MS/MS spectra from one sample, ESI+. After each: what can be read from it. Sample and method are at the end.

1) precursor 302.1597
strong (>30%): 97.0653 [C6H9O+] 109.1015 [C8H13+] 123.0806 137.0961 165.0910 [C10H13O2+] 169.0859 [C9H13O3+] 183.1015 [C10H15O3+] 227.0913 [C11H15O5+ (C3H9NO lost)]
medium (5-30%): 95.0860 [C7H11+] 99.0445 [C5H7O2+] 109.0652 [C7H9O+] 125.0599 [C7H9O2+] 139.0754 [C8H11O2+] 147.0804 [C10H11O+] 167.0703 [C9H11O3+] 179.1067 [C11H15O2+] 207.1015 [C12H15O3+ (C2H9NO3 lost)] 209.1174 [C12H17O3+ (C2H7NO3 lost)]
Identity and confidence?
Ion C14H24NO6+, likely [M+NH4]+ of C14H20O6; structure open. (p = 0.84). tR 5.5 min.

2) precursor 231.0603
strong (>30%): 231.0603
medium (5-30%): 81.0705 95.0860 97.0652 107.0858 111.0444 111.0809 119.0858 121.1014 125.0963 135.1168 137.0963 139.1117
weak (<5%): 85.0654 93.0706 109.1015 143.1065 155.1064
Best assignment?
Formula candidates: C10H16O2PS+, score 0.17; C11H16ClOS+, score 0.09. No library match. tR 5.6 min.

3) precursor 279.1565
strong (>30%): 221.1148 [C11H18NaO3+ (C3H6O lost)] 279.1566 [C14H24NaO4+ (precursor)]
medium (5-30%): 219.0992 [C11H16NaO3+ (C3H8O lost)]
weak (<5%): 80.9484 97.0652 107.0858 109.0651 109.1015 121.1013 123.0805 139.0755 149.0232 201.0900 219.0567 233.1160 261.1118 261.1477
What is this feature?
Ion C14H24NaO4+, likely [M+Na]+ of C14H24O4; structure open. (p = 0.82). tR 6.0 min.

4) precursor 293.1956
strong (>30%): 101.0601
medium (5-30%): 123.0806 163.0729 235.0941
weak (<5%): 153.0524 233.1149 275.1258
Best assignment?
By mass alone: 101.0601 C5H9O2+. Formula candidates: C14H29O6+, score 0.65. If right, neutral C14H28O6, [M+H]+. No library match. tR 6.1 min.

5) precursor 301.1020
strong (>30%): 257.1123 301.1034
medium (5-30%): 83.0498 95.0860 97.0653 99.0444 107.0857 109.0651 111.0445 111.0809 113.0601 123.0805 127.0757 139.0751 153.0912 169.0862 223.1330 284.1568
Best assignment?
Losses from the precursor: CO2 to 257.1123. By mass alone: 127.0757 C7H11O2+, 113.0601 C6H9O2+, 111.0809 C7H11O+, 111.0445 C6H7O2+, 109.0651 C7H9O+, 107.0857 C8H11+, 99.0444 C5H7O2+, 97.0653 C6H9O+, 95.0860 C7H11+, 83.0498 C5H7O+. No formula scored well. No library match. tR 6.5 min.

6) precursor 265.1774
strong (>30%): 207.1356 [C11H20NaO2+ (C3H6O lost)] 265.1774 [C14H26NaO3+ (precursor)]
medium (5-30%): 123.0806 205.1216 221.1509
weak (<5%): 95.0859 107.0858 109.0652 [C7H9O+] 111.0446 121.1017 135.0803 137.0961 149.0594 149.0962 207.1019 219.1373 247.1329 247.1701
Identity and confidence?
Tentative composition C14H26NaO3+. (p = 0.82). tR 7.1 min.

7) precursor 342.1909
strong (>30%): 83.0497 [C5H7O+] 111.0445 [C6H7O2+] 135.0806 [C9H11O+] 139.0390 [C7H7O3+] 167.0339 [C8H7O4+] 205.0860 223.0966 [C12H15O4+] 251.0914 279.1588 307.1543 [C17H23O5+ (H2O + NH3 lost)] 325.1638
medium (5-30%): 123.0805 157.0494 [C7H9O4+] 165.0911 [C10H13O2+] 177.0912 [C11H13O2+] 179.1067 [C11H15O2+] 207.1011 213.0391 [C9H9O6+]
Which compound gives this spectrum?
Ion C17H28NO6+, likely [M+NH4]+ of C17H24O6; structure open. (p = 0.96). tR 7.4 min.

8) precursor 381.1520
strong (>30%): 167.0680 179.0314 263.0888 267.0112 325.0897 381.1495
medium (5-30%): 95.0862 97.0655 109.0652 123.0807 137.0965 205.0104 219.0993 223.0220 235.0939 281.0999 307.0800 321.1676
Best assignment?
Losses from the precursor: C4H8 to 325.0897, C6H10O4 to 235.0939, C6H10O5 to 219.0993. By mass alone: 109.0652 C7H9O+, 97.0655 C6H9O+, 95.0862 C7H11+. No formula scored well. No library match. tR 7.4 min.

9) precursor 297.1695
strong (>30%): 97.0653 [C6H9O+] 109.1016 [C8H13+] 121.1014 123.0807 137.0961 139.0753 [C8H11O2+] 181.0860 [C10H13O3+] 232.9283 250.9388 279.1590 [C16H23O4+ (H2O lost)] 297.1682 [C16H25O5+ (precursor)]
medium (5-30%): 95.0859 [C7H11+] 99.0446 [C5H7O2+] 159.1170 [C12H15+] 204.9334 219.1379 [C14H19O2+ (C2H6O3 lost)] 241.0682 251.1637
Identity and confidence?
Ion formula C16H25O5+; adduct and structure open. (p = 0.99). tR 7.5 min.

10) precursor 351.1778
strong (>30%): 351.1774 [C17H28NaO6+ (precursor)]
medium (5-30%): 123.0806 291.1568 [C15H24NaO4+ (C2H4O2 lost)] 293.1365 [C14H22NaO5+ (C3H6O lost)] 293.1732 [C15H26NaO4+ (C2H2O2 lost)] 319.1513 333.1671 [C17H26NaO5+ (H2O lost)]
weak (<5%): 95.0861 [C7H11+] 115.0758 [C6H11O2+] 179.0680 [C8H12NaO3+] 179.1056 [C9H16NaO2+] 207.1369 [C11H20NaO2+] 223.0945 [C10H16NaO4+] 233.1144 263.1993 [C15H28NaO2+ (C2O4 lost)] 277.1400 291.1211 [C14H20NaO5+ (C3H8O lost)] 333.2058
What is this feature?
Tentative composition C17H28NaO6+. (p = 0.75). tR 7.5 min.

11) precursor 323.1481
strong (>30%): 107.0859 [C8H11+] 119.0857 [C9H11+] 123.0806 133.0648 [C9H9O+] 147.0804 [C10H11O+] 149.0960 [C10H13O+] 159.1169 [C12H15+] 165.0912 [C10H13O2+] 193.0857 [C11H13O3+] 209.0783 219.1378 [C14H19O2+] 263.1270 265.1409 305.1385 [C17H21O5+ (H2O lost)] 323.1468 [C17H23O6+ (precursor)]
medium (5-30%): 175.0754 [C11H11O2+] 191.1065 [C12H15O2+] 201.1276 [C14H17O+]
What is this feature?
Tentative composition C17H23O6+. This scan alone may not settle the call. (p = 0.85). tR 7.6 min.

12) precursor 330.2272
strong (>30%): 123.0806
medium (5-30%): 95.0861 [C7H11+] 97.0653 [C6H9O+] 99.0445 [C5H7O2+] 107.0859 [C8H11+] 135.1170 [C10H15+] 157.0859 [C8H13O3+] 165.0909 [C10H13O2+] 251.1639
weak (<5%): 109.1016 [C8H13+] 111.0809 [C7H11O+] 123.1168 [C9H15+] 143.0874 165.1270 193.1225 233.1533 277.1801 295.1712
What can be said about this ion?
Ion C17H32NO5+, likely [M+NH4]+ of C17H28O5; structure open. (p = 0.90). tR 7.6 min.

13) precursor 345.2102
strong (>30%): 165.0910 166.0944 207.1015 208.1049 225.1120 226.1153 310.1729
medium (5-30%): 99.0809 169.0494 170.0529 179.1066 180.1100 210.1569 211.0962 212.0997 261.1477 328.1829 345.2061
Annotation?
Ion formula C17H30NO6+; adduct and structure open. What was isolated is the M+1 isotope of that ion. tR 7.7 min.

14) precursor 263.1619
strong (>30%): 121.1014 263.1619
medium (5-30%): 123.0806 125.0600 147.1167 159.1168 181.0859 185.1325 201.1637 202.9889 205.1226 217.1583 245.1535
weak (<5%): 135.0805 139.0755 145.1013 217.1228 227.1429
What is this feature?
Losses from the precursor: CH2O2 to 217.1583. By mass alone: 125.0600 C7H9O2+. No formula scored well. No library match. tR 7.9 min.

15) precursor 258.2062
strong (>30%): 107.0859 [C8H11+] 121.1014 123.1170 [C9H15+] 163.1480 [C12H19+ (C2H9NO3 lost)] 199.1691 [C12H23O2+ (C2H5NO lost)]
medium (5-30%): 81.0705 [C6H9+] 83.0861 [C6H11+] 95.0860 [C7H11+] 109.1015 [C8H13+] 119.0857 [C9H11+] 123.0806 135.1168 [C10H15+] 147.1168 [C11H15+] 165.1273 [C11H17O+ (C3H11NO2 lost)] 187.1483 [C14H19+ (H9NO3 lost)] 223.1688 241.1435 241.1800 [C14H25O3+ (NH3 lost)]
Identity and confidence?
Ion C14H28NO3+, likely [M+NH4]+ of C14H24O3; structure open. (p = 0.85). tR 7.9 min.

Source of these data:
Acquired on: Q Exactive
Run type: blank
Method: positive mode
Data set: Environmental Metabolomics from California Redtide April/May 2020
